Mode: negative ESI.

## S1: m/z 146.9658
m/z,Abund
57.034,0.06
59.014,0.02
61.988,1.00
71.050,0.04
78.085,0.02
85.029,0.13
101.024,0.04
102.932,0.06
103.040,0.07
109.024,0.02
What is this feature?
No formula scored well. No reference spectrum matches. The spectrum may be mixed. Eluted at 3.9 min. Collision energy 35.

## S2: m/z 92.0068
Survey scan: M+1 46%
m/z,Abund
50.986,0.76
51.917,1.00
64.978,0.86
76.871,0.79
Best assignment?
Likely inorganic or metal-containing ion. Estimated probability 0.65. Eluted at 3.9 min. Collision energy 35.

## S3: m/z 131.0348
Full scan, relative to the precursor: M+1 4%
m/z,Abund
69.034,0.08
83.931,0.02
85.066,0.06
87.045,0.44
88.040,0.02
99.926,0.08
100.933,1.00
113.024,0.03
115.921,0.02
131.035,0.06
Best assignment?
Tentatively Glutaric acid, O=C(O)CCCC(=O)O (C5H8O4, [M-H]-). Some main peaks are unassigned, so the spectrum may be mixed. Eluted at 3.9 min. Collision energy 35.

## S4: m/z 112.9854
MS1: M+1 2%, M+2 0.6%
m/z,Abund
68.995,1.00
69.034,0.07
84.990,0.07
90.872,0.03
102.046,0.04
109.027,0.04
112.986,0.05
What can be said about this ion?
Likely Trifluoroacetic acid, O=C(O)C(F)(F)F (C2HF3O2, [M-H]-). Class: Carboxylic acids and derivatives. Estimated probability 0.81. Eluted at 4.0 min. Collision energy 35.
Possible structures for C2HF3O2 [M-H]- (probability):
  0.81 Trifluoroacetic acid, O=C(O)C(F)(F)F
  0.19 other
Peaks:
  68.995 = CF3- (CO2 lost)
  84.990 = CF3O- (CO lost)
  112.986 = C2F3O2- (precursor)

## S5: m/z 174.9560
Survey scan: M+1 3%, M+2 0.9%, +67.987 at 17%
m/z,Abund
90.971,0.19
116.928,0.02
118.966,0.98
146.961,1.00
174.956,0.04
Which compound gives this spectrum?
Probably not a sample metabolite as such: calcium adduct ion, CaC3H3O6-. Estimated probability 0.89. Eluted at 4.0 min. Collision energy 35.

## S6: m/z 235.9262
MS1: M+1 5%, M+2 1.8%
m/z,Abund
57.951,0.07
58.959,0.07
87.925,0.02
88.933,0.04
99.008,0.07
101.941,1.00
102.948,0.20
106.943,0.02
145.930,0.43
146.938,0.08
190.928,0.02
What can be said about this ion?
Likely inorganic or metal-containing ion. Estimated probability 0.80. Eluted at 4.0 min. Collision energy 35.

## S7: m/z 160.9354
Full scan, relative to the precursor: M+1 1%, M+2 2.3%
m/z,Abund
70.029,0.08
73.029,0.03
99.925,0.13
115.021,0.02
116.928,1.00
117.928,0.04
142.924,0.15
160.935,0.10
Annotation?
Likely inorganic or metal-containing ion. Estimated probability 0.80. Eluted at 4.0 min. Collision energy 35.

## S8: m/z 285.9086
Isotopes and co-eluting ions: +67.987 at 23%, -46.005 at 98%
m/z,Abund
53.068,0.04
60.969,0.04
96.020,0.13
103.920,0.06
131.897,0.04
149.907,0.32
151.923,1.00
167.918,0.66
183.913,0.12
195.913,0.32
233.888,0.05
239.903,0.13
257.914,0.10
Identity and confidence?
Likely inorganic or metal-containing ion. Estimated probability 0.80. Eluted at 4.0 min. Collision energy 35.

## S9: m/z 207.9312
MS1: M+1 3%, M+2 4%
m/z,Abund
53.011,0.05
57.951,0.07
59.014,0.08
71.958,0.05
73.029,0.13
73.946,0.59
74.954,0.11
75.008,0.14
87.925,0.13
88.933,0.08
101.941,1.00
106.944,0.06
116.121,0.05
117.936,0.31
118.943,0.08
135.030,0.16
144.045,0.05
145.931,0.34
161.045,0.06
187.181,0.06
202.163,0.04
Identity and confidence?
Likely inorganic or metal-containing ion. Estimated probability 0.80. Eluted at 4.0 min. Collision energy 35.

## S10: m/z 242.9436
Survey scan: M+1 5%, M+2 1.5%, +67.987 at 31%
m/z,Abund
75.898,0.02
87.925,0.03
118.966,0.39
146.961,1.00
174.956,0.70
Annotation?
Likely inorganic or metal-containing ion. A better scan would help confirm this. Estimated probability 0.78. Eluted at 4.0 min. Collision energy 35.

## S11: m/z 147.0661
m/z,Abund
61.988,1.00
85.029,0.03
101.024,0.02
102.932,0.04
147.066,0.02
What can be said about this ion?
Composition C6H11O4-; not identified further. A better scan would help confirm this. Some main peaks are unassigned, so the spectrum may be mixed. The spectrum may be mixed. Eluted at 4.0 min. Collision energy 35.

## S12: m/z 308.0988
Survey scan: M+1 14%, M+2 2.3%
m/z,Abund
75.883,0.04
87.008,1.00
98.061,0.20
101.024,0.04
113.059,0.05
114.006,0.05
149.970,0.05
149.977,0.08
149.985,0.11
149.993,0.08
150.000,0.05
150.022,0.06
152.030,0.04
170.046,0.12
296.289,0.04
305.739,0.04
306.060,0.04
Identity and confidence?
Tentatively N-acetylneuraminate, CC(=O)NC1C(O)CC(O)(C(=O)O)OC1C(O)C(O)CO (C11H19NO9, [M-H]-). Class: Organooxygen compounds. Estimated probability 0.66. Eluted at 4.0 min. Collision energy 35.
Possible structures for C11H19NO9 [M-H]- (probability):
  0.66 N-acetylneuraminate, CC(=O)NC1C(O)CC(O)(C(=O)O)OC1C(O)C(O)CO
  0.06 Aceneuramic acid, CC(=O)NC(C(O)CC(=O)C(=O)O)C(O)C(O)C(O)CO
  0.28 other
Peaks:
  87.008 = C3H3O3-
  98.061 = C5H8NO-
  101.024 = C4H5O3-
  170.046 = C7H8NO4- (C4H10O5 lost)

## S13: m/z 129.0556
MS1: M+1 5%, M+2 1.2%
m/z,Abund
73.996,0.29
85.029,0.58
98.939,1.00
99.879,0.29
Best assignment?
Best ion formula, uncertain: C6H9O3-. A better scan would help confirm this. Some main peaks are unassigned, so the spectrum may be mixed. Eluted at 4.0 min. Collision energy 35.

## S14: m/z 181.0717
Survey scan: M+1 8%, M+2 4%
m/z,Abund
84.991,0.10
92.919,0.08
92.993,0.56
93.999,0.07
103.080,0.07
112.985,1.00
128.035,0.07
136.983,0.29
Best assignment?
Best ion formula, uncertain: C6H13O6-. Some main peaks are unassigned, so the spectrum may be mixed. Eluted at 4.0 min. Collision energy 35.

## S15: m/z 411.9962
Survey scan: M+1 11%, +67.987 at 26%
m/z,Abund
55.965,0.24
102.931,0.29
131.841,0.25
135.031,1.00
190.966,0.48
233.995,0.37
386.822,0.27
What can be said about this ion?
Likely inorganic or metal-containing ion. Estimated probability 0.65. Eluted at 4.0 min. Collision energy 35.

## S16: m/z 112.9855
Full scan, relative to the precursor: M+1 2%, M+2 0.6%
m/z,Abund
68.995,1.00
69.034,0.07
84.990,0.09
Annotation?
Likely Trifluoroacetic acid, O=C(O)C(F)(F)F (C2HF3O2, [M-H]-). Class: Carboxylic acids and derivatives. Estimated probability 0.81. Eluted at 4.0 min. Collision energy 35.
Possible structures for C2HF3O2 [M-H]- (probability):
  0.81 Trifluoroacetic acid, O=C(O)C(F)(F)F
  0.19 other
Peaks:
  68.995 = CF3- (CO2 lost)
  84.990 = CF3O- (CO lost)

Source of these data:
Organism: Homo sapiens
Acquired on: Thermo Fusion Tribrid Orbitrap
Treatment: before FMT-AID
Clinical group: ulcerative colitis
Material: colon biopsy
This injection: factor: Pre-FMT; chromatography: Reversed phase; ACQUITY UPLC CSH C18 (100 x 1 mm, 1.7 um); sample source: Biopsy
Dataset: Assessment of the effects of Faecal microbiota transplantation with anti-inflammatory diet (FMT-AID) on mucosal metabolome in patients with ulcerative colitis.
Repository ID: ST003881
